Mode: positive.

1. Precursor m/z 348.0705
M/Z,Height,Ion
120.081,100.0,C8H10N+
166.086,63.5,
136.062,35.8,C5H6N5+
121.084,9.9,
167.090,9.1,
149.059,6.7,
131.049,5.1,
-> Likely 3'-AMP, Nc1ncnc2c1ncn2C1OC(CO)C(OP(=O)(O)O)C1O or a close isomer (C10H14N5O7P, [M+H]+). Retention 29 s.
Chance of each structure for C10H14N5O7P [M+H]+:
  N=C1N=CN=C2C1N=CN2C1OC(CO)C(O)C1OP(=O)(O)O: 0.19
  3'-AMP, Nc1ncnc2c1ncn2C1OC(CO)C(OP(=O)(O)O)C1O: 0.16
  Nc1ncnc2c1ncn2C1OC(CO)C2OP(O)(O)(O)OC21: 0.03
  other: 0.62

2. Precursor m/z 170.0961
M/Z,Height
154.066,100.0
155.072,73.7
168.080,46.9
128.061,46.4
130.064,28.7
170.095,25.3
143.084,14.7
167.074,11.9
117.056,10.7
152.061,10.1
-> Ion formula C12H12N+; adduct and structure open. Retention 181 s.

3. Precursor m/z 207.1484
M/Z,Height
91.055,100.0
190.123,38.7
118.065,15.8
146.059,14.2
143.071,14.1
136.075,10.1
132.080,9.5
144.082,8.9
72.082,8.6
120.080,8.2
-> Ion formula C12H19N2O+; adduct and structure open. A better scan would help confirm this. Retention 67 s.

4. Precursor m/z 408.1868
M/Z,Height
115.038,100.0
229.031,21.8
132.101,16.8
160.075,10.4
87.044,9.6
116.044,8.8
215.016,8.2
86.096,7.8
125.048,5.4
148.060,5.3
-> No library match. No confident formula. By mass alone: 115.038 C5H7O3+, 87.044 C4H7O2+, 86.096 C5H12N+. Retention 26 s.

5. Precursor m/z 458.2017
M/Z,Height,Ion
166.086,100.0,C9H12NO2+
120.080,94.7,C8H10N+
167.088,11.9,
121.084,10.1,
149.060,7.5,C9H9O2+
131.049,6.8,C9H7O+
-> Ion formula probably C21H32NO10+. Likely class: Carboxylic acids and derivatives. Retention 33 s.

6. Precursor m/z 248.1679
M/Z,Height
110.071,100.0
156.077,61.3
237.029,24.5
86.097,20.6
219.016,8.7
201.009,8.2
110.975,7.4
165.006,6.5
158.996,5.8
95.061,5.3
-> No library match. No confident formula. By mass alone: 86.097 C5H12N+. Often a marker: 86.097 (leucine or isoleucine immonium); isomers are possible. Retention 171 s.

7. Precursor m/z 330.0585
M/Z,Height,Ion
148.060,100.0,C5H10NO4+
166.071,99.6,C5H12NO5+
150.055,53.0,C8H8NO2+
130.048,45.1,
102.056,23.0,
152.070,21.5,C8H10NO2+
84.045,19.8,C4H6NO+
121.063,17.6,
149.058,12.4,
133.033,11.8,
-> Ion formula probably C11H17KNO8+. Another ion of the same compound would help confirm this. Retention 21 s.

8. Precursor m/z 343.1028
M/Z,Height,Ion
163.038,100.0,C9H7O3+
135.043,14.8,
145.029,12.5,C9H5O2+
164.041,12.1,
-> Tentatively Caffeic acid hexoside, O=C(C=Cc1ccc(O)c(O)c1)OC1OC(CO)C(O)C(O)C1O or a related isomer (C15H18O9, [M+H]+). Likely class: Cinnamic acids and derivatives. Retention 114 s.
Chance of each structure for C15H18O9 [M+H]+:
  Caffeic acid hexoside, O=C(C=Cc1ccc(O)c(O)c1)OC1OC(CO)C(O)C(O)C1O: 0.60
  Caffeic acid 3-glucoside, O=C(O)C=Cc1ccc(O)c(OC2OC(CO)C(O)C(O)C2O)c1: 0.04
  other: 0.36

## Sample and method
Source given for the study: food metagenome
MS platform: maXis
Preparation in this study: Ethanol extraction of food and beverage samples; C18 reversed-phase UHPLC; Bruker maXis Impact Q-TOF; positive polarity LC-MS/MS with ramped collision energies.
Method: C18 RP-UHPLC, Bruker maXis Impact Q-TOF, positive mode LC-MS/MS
Extract: ethanol
Material: food and beverage
Project: Global Foodomics dataset 3500
Keywords: food
